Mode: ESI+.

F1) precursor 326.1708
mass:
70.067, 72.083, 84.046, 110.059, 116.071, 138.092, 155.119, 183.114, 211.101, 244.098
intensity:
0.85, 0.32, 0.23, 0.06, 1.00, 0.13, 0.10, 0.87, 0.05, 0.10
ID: Ion C15H24N3O5+, likely [M+H]+ of C15H23N3O5; structure open. Class: Carboxylic acids and derivatives. Retention 5.8 min.
Assigned peaks: 110.059 C6H8NO+; 116.071 C5H10NO2+; 138.092 C8H12NO+ loss of C7H12N2O4; 155.119 C8H15N2O+ loss of C7H9NO4; 183.114 C9H15N2O2+ loss of C6H9NO3; 244.098 C14H14NO3+ loss of CH10N2O2
Chance of each structure: CC(C)C(NC(=O)C1CCC(=O)N1)C(=O)N1CCCC1C(=O)O as [M+H]+ (in silico): 17%; Glu-Val-Pro, CC(C)C(NC(=O)C(N)CCC(=O)O)C(=O)N1CCCC1C(=O)O as [M+H-H2O]+: 8%; not listed: 75%

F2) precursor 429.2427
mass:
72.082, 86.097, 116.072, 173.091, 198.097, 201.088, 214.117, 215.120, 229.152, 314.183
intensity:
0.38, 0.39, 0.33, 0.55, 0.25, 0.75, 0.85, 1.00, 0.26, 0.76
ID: Low-mass fragments fit 116.072 C5H10NO2+, 86.097 C5H12N+. Possible markers: 86.097 (leucine or isoleucine immonium). Formula: undetermined. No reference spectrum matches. Retention 5.9 min.

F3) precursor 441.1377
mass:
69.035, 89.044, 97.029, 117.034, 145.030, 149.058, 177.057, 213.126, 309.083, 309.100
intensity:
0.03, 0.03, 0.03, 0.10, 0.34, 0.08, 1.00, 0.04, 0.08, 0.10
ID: Tentative composition C20H25O11+. Possibly formed in the source. Some main peaks are unassigned, so the spectrum may be mixed. Retention 5.9 min.

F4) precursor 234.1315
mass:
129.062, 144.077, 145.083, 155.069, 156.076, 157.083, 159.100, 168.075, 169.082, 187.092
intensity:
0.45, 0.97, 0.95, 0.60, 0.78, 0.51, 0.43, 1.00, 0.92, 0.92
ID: The ion is C13H17N2O2+. What was isolated is the M+1 isotope of that ion. Retention 5.9 min.

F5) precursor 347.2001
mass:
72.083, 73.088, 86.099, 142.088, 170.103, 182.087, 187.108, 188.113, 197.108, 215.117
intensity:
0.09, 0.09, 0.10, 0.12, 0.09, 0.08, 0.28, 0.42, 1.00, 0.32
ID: Ion C15H28N3O6+, likely [M+H]+ of C15H27N3O6; structure open. Class: Polypeptides. What was isolated is the M+1 isotope of that ion. Retention 5.9 min.

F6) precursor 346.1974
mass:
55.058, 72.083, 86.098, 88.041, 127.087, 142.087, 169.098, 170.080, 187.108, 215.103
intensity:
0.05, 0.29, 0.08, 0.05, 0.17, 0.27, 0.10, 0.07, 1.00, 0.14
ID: [M+H]+ of C15H27N3O6; a weak lead is Asp-Val-Leu, CC(C)CC(NC(=O)C(NC(=O)C(N)CC(=O)O)C(C)C)C(=O)O or something close to it. Retention 5.9 min.
Assigned peaks: 127.087 C6H11N2O+; 142.087 C7H12NO2+; 169.098 C8H13N2O2+ loss of C7H15NO4; 170.080 C8H12NO3+ loss of C7H16N2O3; 187.108 C8H15N2O3+ loss of C7H13NO3; 215.103 C9H15N2O4+ loss of C6H13NO2
Chance of each structure for C15H27N3O6 [M+H]+: Asp-Val-Leu, CC(C)CC(NC(=O)C(NC(=O)C(N)CC(=O)O)C(C)C)C(=O)O: 13%; Asp-Val-Ile, CCC(C)C(NC(=O)C(NC(=O)C(N)CC(=O)O)C(C)C)C(=O)O: 8%; not listed: 79%

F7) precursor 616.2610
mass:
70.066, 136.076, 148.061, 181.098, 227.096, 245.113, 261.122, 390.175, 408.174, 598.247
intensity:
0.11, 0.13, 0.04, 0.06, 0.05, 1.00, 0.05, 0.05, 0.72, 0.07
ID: Low-mass fragments fit 136.076 C8H10NO+, 70.066 C4H8N+. Ranked ion formulas (unconfirmed): C35H36F2N3O5+, score 0.10. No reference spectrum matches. Retention 5.9 min.

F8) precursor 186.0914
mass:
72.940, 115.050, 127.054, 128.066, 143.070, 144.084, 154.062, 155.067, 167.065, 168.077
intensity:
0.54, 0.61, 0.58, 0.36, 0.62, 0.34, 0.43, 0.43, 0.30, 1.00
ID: Tentative composition C12H12NO+. This scan alone may not settle the call. Some main peaks are unassigned, so the spectrum may be mixed. Retention 5.9 min.

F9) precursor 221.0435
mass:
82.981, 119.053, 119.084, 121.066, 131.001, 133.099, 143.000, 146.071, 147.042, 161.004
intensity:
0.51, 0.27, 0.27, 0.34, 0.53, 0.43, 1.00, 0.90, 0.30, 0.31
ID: The ion is C11H9O5+. This scan alone may not settle the call. Some main peaks are unassigned, so the spectrum may be mixed. Retention 5.9 min.

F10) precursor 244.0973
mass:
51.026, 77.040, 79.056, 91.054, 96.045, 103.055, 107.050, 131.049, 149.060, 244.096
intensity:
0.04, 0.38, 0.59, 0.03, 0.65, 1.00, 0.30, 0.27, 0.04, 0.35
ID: Ion C14H14NO3+, likely [M+H]+ of C14H13NO3; structure open. Retention 6.0 min.
Assigned peaks: 77.040 C6H5+ loss of C8H9NO3; 96.045 C5H6NO+ loss of C9H8O2; 103.055 C8H7+ loss of C6H7NO3; 107.050 C7H7O+ loss of C7H7NO2; 131.049 C9H7O+ loss of C5H7NO2; 149.060 C9H9O2+ loss of C5H5NO; 244.096 C14H14NO3+ (precursor)

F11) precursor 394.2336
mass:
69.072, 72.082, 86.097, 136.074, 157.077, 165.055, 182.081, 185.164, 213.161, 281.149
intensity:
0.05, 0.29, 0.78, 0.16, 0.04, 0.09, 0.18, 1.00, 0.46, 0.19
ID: Ion C20H32N3O5+, likely [M+H]+ of C20H31N3O5; structure open. Retention 6.0 min.
Assigned peaks: 72.082 C4H10N+; 86.097 C5H12N+; 165.055 C9H9O3+; 182.081 C9H12NO3+; 185.164 C10H21N2O+; 213.161 C11H21N2O2+ loss of C9H11NO3; 281.149 C14H21N2O4+ loss of C6H11NO
Chance of each structure for C20H31N3O5 [M+H]+: Ile-Val-Tyr, CCC(C)C(N)C(=O)NC(C(=O)NC(Cc1ccc(O)cc1)C(=O)O)C(C)C: 6%; Val-Ile-Tyr, CCC(C)C(NC(=O)C(N)C(C)C)C(=O)NC(Cc1ccc(O)cc1)C(=O)O: 5%; not listed: 89%

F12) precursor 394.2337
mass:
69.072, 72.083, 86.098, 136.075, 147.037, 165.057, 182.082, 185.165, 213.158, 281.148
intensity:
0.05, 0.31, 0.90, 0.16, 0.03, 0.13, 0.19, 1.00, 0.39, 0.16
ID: [M+H]+ of C20H31N3O5; a weak lead is Leu-Val-Tyr, CC(C)CC(N)C(=O)NC(C(=O)NC(Cc1ccc(O)cc1)C(=O)O)C(C)C or something close to it. Class: Polypeptides. Retention 6.0 min.
Assigned peaks: 86.098 C5H12N+; 136.075 C8H10NO+; 165.057 C12H7N+•; 182.082 C9H12NO3+; 185.165 C10H21N2O+; 281.148 C14H21N2O4+ loss of C6H11NO
Chance of each structure for C20H31N3O5 [M+H]+: Leu-Val-Tyr, CC(C)CC(N)C(=O)NC(C(=O)NC(Cc1ccc(O)cc1)C(=O)O)C(C)C: 41%; Ile-Val-Tyr, CCC(C)C(N)C(=O)NC(C(=O)NC(Cc1ccc(O)cc1)C(=O)O)C(C)C: 12%; not listed: 47%

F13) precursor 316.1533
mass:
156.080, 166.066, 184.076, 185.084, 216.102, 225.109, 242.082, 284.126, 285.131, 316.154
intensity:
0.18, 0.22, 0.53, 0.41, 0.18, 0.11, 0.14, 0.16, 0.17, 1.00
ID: Precursor loses CH4O to 284.126. Ranked ion formulas (unconfirmed): C18H22NO4+, score 0.74. If C18H22NO4+: main product ions: 284.126 C17H18NO3+, 242.082 C14H12NO3+, 216.102 C13H14NO2+, 184.076 C12H10NO+, 166.066 C12H8N+. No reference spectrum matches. Retention 6.0 min.

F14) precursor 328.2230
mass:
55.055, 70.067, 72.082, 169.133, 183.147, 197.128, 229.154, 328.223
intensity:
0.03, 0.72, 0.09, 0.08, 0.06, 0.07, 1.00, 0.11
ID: [M+H]+ of C16H29N3O4; a weak lead is Diprotin B, CC(C)CC(NC(=O)C1CCCN1C(=O)C(N)C(C)C)C(=O)O or something close to it. Class: Carboxylic acids and derivatives. Retention 6.1 min.
Assigned peaks: 169.133 C9H17N2O+ loss of C7H13NO3; 197.128 C10H17N2O2+ loss of C6H13NO2; 229.154 C11H21N2O3+ loss of C5H9NO; 328.223 C16H30N3O4+ (precursor)
Chance of each structure for C16H29N3O4 [M+H]+: Diprotin B, CC(C)CC(NC(=O)C1CCCN1C(=O)C(N)C(C)C)C(=O)O: 24%; CCC(C)C(NC(=O)C1CCCN1C(=O)C(N)C(C)C)C(=O)O: 11%; not listed: 65%

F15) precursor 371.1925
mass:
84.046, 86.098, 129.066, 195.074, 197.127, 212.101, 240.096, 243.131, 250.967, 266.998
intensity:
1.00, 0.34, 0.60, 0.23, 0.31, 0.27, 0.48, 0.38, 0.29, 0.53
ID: The ion is C16H27N4O6+. This scan alone may not settle the call. Retention 6.1 min.

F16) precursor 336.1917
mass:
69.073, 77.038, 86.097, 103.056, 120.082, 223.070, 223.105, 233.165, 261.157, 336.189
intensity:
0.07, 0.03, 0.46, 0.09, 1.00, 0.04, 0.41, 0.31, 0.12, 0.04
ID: [M+H]+ of C17H25N3O4; a weak lead is Leu-Phe-Gly, CC(C)CC(N)C(=O)NC(Cc1ccccc1)C(=O)NCC(=O)O or something close to it. Class: Polypeptides. Retention 6.1 min.
Assigned peaks: 86.097 C5H12N+; 120.082 C8H10N+; 233.165 C14H21N2O+ loss of C3H5NO3; 336.189 C17H26N3O4+ (precursor)
Chance of each structure for C17H25N3O4 [M+H]+: Leu-Phe-Gly, CC(C)CC(N)C(=O)NC(Cc1ccccc1)C(=O)NCC(=O)O: 38%; Ile-Phe-Gly, CCC(C)C(N)C(=O)NC(Cc1ccccc1)C(=O)NCC(=O)O: 7%; not listed: 55%

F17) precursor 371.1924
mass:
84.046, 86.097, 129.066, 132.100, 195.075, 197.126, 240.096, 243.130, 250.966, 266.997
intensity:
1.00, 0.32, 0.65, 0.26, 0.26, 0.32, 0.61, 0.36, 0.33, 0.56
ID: Low-mass fragments fit 86.097 C5H12N+, 84.046 C4H6NO+. Possible markers: 86.097 (leucine or isoleucine immonium), 84.046 (glutamate or glutamine fragment). Formula: undetermined. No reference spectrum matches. Retention 6.1 min.

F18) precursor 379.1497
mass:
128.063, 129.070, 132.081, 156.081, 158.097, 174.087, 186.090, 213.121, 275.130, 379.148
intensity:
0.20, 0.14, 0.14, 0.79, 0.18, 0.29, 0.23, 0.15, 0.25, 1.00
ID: Low-mass fragments fit 158.097 C11H12N+, 156.081 C11H10N+, 132.081 C9H10N+, 129.070 C10H9+. Formula: undetermined. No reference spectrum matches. Retention 6.1 min.

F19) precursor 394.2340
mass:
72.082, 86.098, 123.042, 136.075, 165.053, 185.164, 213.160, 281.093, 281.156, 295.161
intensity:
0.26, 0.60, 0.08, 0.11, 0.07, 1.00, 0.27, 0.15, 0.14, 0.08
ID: Ion C20H32N3O5+, likely [M+H]+ of C20H31N3O5; structure open. Class: Polypeptides. Retention 6.1 min.
Assigned peaks: 136.075 C8H10NO+; 185.164 C10H21N2O+; 213.160 C11H21N2O2+ loss of C9H11NO3
Chance of each structure for C20H31N3O5 [M+H]+: Ile-Val-Tyr, CCC(C)C(N)C(=O)NC(C(=O)NC(Cc1ccc(O)cc1)C(=O)O)C(C)C: 6%; Val-Ile-Tyr, CCC(C)C(NC(=O)C(N)C(C)C)C(=O)NC(Cc1ccc(O)cc1)C(=O)O: 5%; not listed: 89%

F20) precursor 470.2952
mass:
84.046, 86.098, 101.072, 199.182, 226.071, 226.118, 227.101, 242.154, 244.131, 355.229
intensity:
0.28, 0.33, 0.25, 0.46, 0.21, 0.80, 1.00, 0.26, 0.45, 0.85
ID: Ion C22H40N5O6+, likely [M+H]+ of C22H39N5O6; structure open. Retention 6.1 min.
Assigned peaks: 84.046 C4H6NO+; 101.072 C4H9N2O+; 199.182 C11H23N2O+; 226.118 C10H16N3O3+; 242.154 C16H20NO+

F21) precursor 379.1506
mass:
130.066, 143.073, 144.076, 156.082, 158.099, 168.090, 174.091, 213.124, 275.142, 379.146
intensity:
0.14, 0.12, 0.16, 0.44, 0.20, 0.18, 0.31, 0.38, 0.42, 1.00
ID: Low-mass fragments fit 156.082 C11H10N+, 130.066 C9H8N+. Possible markers: 130.066 (indole methylene). Formula: undetermined. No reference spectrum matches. Retention 6.1 min.

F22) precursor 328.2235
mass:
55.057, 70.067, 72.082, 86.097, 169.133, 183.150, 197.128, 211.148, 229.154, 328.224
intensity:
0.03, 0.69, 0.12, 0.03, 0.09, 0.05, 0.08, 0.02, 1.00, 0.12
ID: [M+H]+ of C16H29N3O4; a weak lead is Diprotin B, CC(C)CC(NC(=O)C1CCCN1C(=O)C(N)C(C)C)C(=O)O or something close to it. Class: Carboxylic acids and derivatives. Retention 6.1 min.
Assigned peaks: 72.082 C4H10N+; 169.133 C9H17N2O+ loss of C7H13NO3; 183.150 C10H19N2O+ loss of C6H11NO3; 197.128 C10H17N2O2+ loss of C6H13NO2; 229.154 C11H21N2O3+ loss of C5H9NO; 328.224 C16H30N3O4+ (precursor)
Chance of each structure for C16H29N3O4 [M+H]+: Diprotin B, CC(C)CC(NC(=O)C1CCCN1C(=O)C(N)C(C)C)C(=O)O: 24%; CCC(C)C(NC(=O)C1CCCN1C(=O)C(N)C(C)C)C(=O)O: 11%; not listed: 65%

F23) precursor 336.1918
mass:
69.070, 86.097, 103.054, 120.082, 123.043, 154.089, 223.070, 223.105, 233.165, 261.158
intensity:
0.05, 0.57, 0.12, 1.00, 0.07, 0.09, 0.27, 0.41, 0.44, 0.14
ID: [M+H]+ of C17H25N3O4; a weak lead is Ile-Phe-Gly, CCC(C)C(N)C(=O)NC(Cc1ccccc1)C(=O)NCC(=O)O or something close to it. Class: Polypeptides. Retention 6.1 min.
Assigned peaks: 69.070 C5H9+; 86.097 C5H12N+; 103.054 C8H7+; 120.082 C8H10N+; 223.070 C10H11N2O4+ loss of C7H15N; 233.165 C14H21N2O+ loss of C3H5NO3
Chance of each structure for C17H25N3O4 [M+H]+: Ile-Phe-Gly, CCC(C)C(N)C(=O)NC(Cc1ccccc1)C(=O)NCC(=O)O: 47%; not listed: 53%

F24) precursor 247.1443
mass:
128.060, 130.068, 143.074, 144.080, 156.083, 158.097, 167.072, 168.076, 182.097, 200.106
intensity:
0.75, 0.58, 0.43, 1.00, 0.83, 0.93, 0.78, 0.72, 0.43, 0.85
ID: The ion is C14H19N2O2+. Some main peaks are unassigned, so the spectrum may be mixed. Retention 6.2 min.

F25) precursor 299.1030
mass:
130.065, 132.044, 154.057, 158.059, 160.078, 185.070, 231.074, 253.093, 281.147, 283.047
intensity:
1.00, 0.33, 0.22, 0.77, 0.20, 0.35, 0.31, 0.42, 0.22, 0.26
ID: The ion is C16H15N2O4+. This scan alone may not settle the call. Retention 6.2 min.
Assigned peaks: 130.065 C9H8N+ loss of C7H7NO4; 132.044 C8H6NO+ loss of C8H9NO3; 158.059 C10H8NO+ loss of C6H7NO3; 185.070 C11H9N2O+ loss of C5H6O3

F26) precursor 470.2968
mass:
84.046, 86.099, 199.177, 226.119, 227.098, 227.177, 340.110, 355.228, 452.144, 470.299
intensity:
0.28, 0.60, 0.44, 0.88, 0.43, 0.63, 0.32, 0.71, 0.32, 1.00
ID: Ion C22H40N5O6+, likely [M+H]+ of C22H39N5O6; structure open. Retention 6.2 min.
Assigned peaks: 226.119 C10H16N3O3+; 227.098 C5H15N4O6+; 227.177 C12H23N2O2+; 355.228 C21H29N3O2+•; 470.299 C22H40N5O6+ (precursor)

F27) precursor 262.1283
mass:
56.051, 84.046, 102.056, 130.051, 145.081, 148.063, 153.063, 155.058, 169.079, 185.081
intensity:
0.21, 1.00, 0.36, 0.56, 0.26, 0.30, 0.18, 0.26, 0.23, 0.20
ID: Ion C11H20NO6+, likely [M+H]+ of C11H19NO6; structure open. Class: Carboxylic acids and derivatives. Retention 6.2 min.
Assigned peaks: 84.046 C4H6NO+ loss of C7H14O5; 102.056 C4H8NO2+ loss of C7H12O4; 130.051 C5H8NO3+ loss of C6H12O3; 155.058 C7H9NO3+•; 185.081 C9H13O4+ loss of C2H7NO2

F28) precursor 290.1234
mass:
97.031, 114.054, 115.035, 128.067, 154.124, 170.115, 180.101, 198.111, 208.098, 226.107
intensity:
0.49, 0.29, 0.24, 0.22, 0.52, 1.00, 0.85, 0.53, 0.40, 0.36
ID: The ion is C12H20NO7+. This scan alone may not settle the call. Retention 6.2 min.

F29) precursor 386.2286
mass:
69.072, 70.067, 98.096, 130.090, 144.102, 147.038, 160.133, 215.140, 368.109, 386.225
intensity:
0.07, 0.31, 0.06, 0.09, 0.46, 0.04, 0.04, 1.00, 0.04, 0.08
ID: Ion C18H32N3O6+, likely [M+H]+ of C18H31N3O6; structure open. This scan alone may not settle the call. Retention 6.2 min.
Assigned peaks: 98.096 C6H12N+; 144.102 C7H14NO2+; 215.140 C10H19N2O3+ loss of C8H13NO3; 386.225 C18H32N3O6+ (precursor)

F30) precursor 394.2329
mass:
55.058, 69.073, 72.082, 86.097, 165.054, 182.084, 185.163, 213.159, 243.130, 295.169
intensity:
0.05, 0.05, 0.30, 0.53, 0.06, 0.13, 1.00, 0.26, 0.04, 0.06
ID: The ion is C20H32N3O5+. Class: Polypeptides. Retention 6.2 min.
Assigned peaks: 72.082 C4H10N+; 86.097 C5H12N+; 182.084 C12H10N2+•; 213.159 C11H21N2O2+ loss of C9H11NO3

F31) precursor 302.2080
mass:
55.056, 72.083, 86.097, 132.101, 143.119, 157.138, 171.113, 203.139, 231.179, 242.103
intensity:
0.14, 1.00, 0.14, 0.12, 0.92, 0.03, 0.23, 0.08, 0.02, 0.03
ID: The ion is C14H28N3O4+. Another ion of the same compound would help confirm this. Retention 6.2 min.
Assigned peaks: 86.097 C5H12N+; 143.119 C7H15N2O+ loss of C7H13NO3; 171.113 C8H15N2O2+ loss of C6H13NO2; 203.139 C9H19N2O3+ loss of C5H9NO

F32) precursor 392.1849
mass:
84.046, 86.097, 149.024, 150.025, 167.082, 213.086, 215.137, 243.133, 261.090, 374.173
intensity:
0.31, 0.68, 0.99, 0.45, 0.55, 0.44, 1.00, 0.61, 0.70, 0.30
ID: Precursor loses H2O to 374.173. Low-mass fragments fit 86.097 C5H12N+. Possible markers: 86.097 (leucine or isoleucine immonium). Ranked ion formulas (unconfirmed): C16H30N3O6S+, score 0.28. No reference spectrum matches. Retention 6.2 min.

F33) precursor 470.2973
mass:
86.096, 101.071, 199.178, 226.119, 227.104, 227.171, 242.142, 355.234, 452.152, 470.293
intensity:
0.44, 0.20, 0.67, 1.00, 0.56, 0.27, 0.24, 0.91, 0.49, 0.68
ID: Low-mass fragments fit 101.071 C4H9N2O+, 86.096 C5H12N+. Possible markers: 86.096 (leucine or isoleucine immonium). Formula: undetermined. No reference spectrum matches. Retention 6.2 min.

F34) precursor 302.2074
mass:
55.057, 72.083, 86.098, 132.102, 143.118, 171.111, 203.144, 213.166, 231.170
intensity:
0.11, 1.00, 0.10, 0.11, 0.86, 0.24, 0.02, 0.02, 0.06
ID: The ion is C14H28N3O4+. Another ion of the same compound would help confirm this. Retention 6.2 min.

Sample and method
Source given for the study: vinegar
MS platform: Agilent 5977B,  TripleTOF5600
Material: commercial vinegar
Study: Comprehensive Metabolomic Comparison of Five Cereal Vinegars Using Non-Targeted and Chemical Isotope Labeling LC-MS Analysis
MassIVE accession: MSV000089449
